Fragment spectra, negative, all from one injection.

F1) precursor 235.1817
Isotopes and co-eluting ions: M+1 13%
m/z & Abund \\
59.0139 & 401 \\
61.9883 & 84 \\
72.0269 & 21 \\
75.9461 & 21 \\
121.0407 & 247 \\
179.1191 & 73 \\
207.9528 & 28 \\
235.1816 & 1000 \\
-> Precursor loses C4H8 to 179.1191. RT = 287 s CE 77.

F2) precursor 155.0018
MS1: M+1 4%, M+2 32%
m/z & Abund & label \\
59.0139 & 1000 & C2H3O2- (CH4O3S lost) \\
76.9702 & 71 & CHO2S- (C2H6O3 lost) \\
92.0461 & 36 &  \\
111.0822 & 40 &  \\
135.0672 & 42 &  \\
140.1704 & 34 &  \\
146.0534 & 34 &  \\
-> Tentative composition C3H7O5S-. A better scan would help confirm this. RT = 288 s CE 77.

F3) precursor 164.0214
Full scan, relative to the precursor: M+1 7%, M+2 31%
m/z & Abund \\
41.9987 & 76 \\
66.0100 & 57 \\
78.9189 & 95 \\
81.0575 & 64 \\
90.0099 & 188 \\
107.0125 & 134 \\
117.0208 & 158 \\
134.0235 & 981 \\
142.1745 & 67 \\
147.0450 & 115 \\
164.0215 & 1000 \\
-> Composition C5H2N5O2-; not identified further. RT = 288 s CE 77.

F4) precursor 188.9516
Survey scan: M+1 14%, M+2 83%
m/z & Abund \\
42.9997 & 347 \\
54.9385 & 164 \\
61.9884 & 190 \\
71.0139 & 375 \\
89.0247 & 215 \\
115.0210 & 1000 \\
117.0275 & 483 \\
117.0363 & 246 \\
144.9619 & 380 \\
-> Composition C7H3Cl2O2-; not identified further. RT = 288 s CE 77.

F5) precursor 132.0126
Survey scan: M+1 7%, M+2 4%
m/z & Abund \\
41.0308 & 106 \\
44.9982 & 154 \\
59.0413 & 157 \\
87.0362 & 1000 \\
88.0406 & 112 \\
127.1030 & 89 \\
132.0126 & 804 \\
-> Composition C4H6NO2S-; not identified further. A better scan would help confirm this. Some main peaks are unassigned, so the spectrum may be mixed. RT = 289 s CE 77.

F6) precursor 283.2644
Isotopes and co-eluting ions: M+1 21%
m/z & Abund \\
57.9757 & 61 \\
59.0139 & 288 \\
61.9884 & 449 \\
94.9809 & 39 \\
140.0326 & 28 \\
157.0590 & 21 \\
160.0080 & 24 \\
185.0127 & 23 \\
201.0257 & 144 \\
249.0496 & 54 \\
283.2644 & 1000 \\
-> Tentative composition C18H35O2-. RT = 289 s CE 77.

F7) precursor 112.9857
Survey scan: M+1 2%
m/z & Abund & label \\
68.9958 & 1000 & CF3- (CO2 lost) \\
112.9856 & 131 & C2F3O2- precursor \\
-> Likely Trifluoroacetic acid, O=C(O)C(F)(F)F (C2HF3O2, [M-H]-). RT = 289 s CE 77.
Ranked candidates for C2HF3O2 [M-H]-: Trifluoroacetic acid, O=C(O)C(F)(F)F, p=0.82 | something else, p=0.18

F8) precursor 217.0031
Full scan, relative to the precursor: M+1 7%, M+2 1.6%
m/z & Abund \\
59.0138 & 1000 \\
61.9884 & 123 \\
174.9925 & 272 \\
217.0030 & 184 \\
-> Candidate ion formulas, none certain: C4H11O6P2- 0.09. Precursor loses C2H2O to 174.9925. Fragments with one fitting formula: 59.0138 C2H3O2-. RT = 290 s CE 77.

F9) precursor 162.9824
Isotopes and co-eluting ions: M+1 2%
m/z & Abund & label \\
44.0556 & 33 &  \\
61.9884 & 283 &  \\
66.0101 & 33 &  \\
68.0254 & 155 &  \\
118.9926 & 1000 & C2F5- (CO2 lost) \\
-> Tentative composition C3F5O2-. RT = 291 s CE 77.

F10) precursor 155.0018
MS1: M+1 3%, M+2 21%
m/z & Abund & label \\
59.0138 & 1000 & C2H3O2- (CH4O3S lost) \\
76.9702 & 62 & CHO2S- (C2H6O3 lost) \\
148.8235 & 31 &  \\
-> Tentative composition C3H7O5S-. A better scan would help confirm this. RT = 292 s CE 77.

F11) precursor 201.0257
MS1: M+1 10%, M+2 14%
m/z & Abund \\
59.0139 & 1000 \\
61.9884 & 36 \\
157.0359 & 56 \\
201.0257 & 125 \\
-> Candidate ion formulas, none certain: C5H13O4S2- 0.11. RT = 292 s CE 77.

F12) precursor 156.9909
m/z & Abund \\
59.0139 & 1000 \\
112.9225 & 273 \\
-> Precursor loses H3PO4 to 59.0139. Fragments with one fitting formula: 59.0139 C2H3O2-. The spectrum may be mixed. RT = 292 s CE 77.

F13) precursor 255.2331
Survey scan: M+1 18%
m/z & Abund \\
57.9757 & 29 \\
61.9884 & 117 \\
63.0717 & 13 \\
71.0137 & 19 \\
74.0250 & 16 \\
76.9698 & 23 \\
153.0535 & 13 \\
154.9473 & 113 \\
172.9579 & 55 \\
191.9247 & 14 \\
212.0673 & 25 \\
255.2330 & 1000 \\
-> Composition C16H31O2-; not identified further. RT = 293 s CE 77.

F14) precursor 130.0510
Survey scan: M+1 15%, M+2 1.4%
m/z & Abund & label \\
88.0404 & 1000 & C3H6NO2- (C2H2O lost) \\
130.0511 & 192 & C5H8NO3- precursor \\
-> Likely N-acetylalanine, CC(=O)NC(C)C(=O)O (C5H9NO3, [M-H]-). Likely class: Carboxylic acids and derivatives. RT = 293 s CE 77.
Ranked candidates for C5H9NO3 [M-H]-: N-acetylalanine, CC(=O)NC(C)C(=O)O, p=0.80 | something else, p=0.20

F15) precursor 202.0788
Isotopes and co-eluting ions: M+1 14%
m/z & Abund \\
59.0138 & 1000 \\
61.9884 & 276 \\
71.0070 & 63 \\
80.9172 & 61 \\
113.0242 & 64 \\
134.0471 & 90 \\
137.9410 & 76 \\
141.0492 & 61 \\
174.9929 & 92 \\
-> Not annotated. RT = 294 s CE 77.

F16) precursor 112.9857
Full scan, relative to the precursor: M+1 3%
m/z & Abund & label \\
68.9958 & 1000 & CF3- (CO2 lost) \\
112.9856 & 129 & C2F3O2- precursor \\
-> Likely Trifluoroacetic acid, O=C(O)C(F)(F)F (C2HF3O2, [M-H]-). RT = 294 s CE 77.
Ranked candidates for C2HF3O2 [M-H]-: Trifluoroacetic acid, O=C(O)C(F)(F)F, p=0.82 | something else, p=0.18

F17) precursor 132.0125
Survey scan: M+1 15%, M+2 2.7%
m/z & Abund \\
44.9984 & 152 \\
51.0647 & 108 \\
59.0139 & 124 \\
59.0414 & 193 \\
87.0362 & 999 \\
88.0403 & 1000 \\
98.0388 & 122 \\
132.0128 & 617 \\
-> Tentative composition C4H6NO2S-. RT = 294 s CE 77.

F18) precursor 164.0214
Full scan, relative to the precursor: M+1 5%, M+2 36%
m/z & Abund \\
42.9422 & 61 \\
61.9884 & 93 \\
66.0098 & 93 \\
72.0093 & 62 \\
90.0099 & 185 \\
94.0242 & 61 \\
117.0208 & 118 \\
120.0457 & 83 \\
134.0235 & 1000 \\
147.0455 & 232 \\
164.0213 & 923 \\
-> Composition C5H2N5O2-; not identified further. RT = 294 s CE 77.

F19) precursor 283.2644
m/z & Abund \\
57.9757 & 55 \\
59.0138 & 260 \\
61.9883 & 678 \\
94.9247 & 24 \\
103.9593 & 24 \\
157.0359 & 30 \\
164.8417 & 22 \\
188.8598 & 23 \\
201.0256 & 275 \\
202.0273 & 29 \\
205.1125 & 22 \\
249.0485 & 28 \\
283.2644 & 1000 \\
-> Tentative composition C18H35O2-. The spectrum may be mixed. RT = 294 s CE 77.

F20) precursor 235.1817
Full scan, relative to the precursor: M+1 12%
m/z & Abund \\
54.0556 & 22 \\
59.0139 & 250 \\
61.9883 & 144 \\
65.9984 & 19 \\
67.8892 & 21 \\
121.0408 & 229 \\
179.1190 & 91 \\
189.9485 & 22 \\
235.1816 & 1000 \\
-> Precursor loses C4H8 to 179.1190. RT = 294 s CE 77.

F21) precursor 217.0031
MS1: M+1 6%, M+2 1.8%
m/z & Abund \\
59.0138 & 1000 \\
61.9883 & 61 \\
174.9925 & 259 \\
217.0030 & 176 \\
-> Candidate ion formulas, none certain: C4H11O6P2- 0.08. Precursor loses C2H2O to 174.9925. Fragments with one fitting formula: 59.0138 C2H3O2-. RT = 295 s CE 77.

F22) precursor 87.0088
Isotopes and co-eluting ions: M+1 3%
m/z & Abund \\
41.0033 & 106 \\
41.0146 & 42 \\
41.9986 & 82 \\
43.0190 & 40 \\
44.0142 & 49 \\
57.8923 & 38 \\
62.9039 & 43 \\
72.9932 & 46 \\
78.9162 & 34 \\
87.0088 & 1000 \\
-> Composition C3H3O3-; not identified further. RT = 295 s CE 77.

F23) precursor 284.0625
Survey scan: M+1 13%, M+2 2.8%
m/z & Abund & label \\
55.0086 & 30 &  \\
57.9757 & 36 &  \\
59.0139 & 94 & C2H3O2- \\
61.9884 & 1000 &  \\
129.1162 & 31 &  \\
202.0267 & 41 &  \\
-> Tentative composition C8H14NO10-. RT = 295 s CE 77.

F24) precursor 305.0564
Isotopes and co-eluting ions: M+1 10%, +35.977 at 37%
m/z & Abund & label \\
59.0140 & 229 & C2H3O2- \\
61.9706 & 407 &  \\
61.9884 & 836 &  \\
63.9625 & 489 &  \\
79.9812 & 449 &  \\
97.0413 & 147 & C4H5N2O- \\
98.0250 & 160 & C4H4NO2- \\
99.0566 & 295 & C4H7N2O- \\
113.0356 & 1000 & C4H5N2O2- \\
126.9052 & 169 &  \\
137.0722 & 260 & C7H9N2O- \\
143.0464 & 188 & C5H7N2O3- \\
149.0362 & 207 & C7H5N2O2- \\
153.0674 & 321 & C7H9N2O2- \\
162.0676 & 296 & C8H8N3O- \\
164.0718 & 266 &  \\
180.0780 & 902 & C8H10N3O2- \\
224.0678 & 696 & C9H10N3O4- (H3NO2S lost) \\
-> Tentative composition C9H13N4O6S-. RT = 297 s CE 77.

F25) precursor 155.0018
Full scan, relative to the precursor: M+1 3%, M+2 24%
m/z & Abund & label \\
56.8900 & 51 &  \\
59.0139 & 1000 & C2H3O2- (CH4O3S lost) \\
61.9886 & 52 &  \\
76.9701 & 43 & CHO2S- (C2H6O3 lost) \\
82.9636 & 46 &  \\
111.0201 & 50 &  \\
126.9348 & 41 &  \\
145.1063 & 41 &  \\
150.9408 & 47 &  \\
151.0742 & 38 &  \\
-> Tentative composition C3H7O5S-. A better scan would help confirm this. RT = 297 s CE 77.

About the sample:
Species: Mus musculus
MS platform: Thermo orbitrap exploris 240
Genotype: MBC knockout
Treatment: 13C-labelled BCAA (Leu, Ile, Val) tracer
Time: 6 h
Material: differentiated brown adipocytes
Run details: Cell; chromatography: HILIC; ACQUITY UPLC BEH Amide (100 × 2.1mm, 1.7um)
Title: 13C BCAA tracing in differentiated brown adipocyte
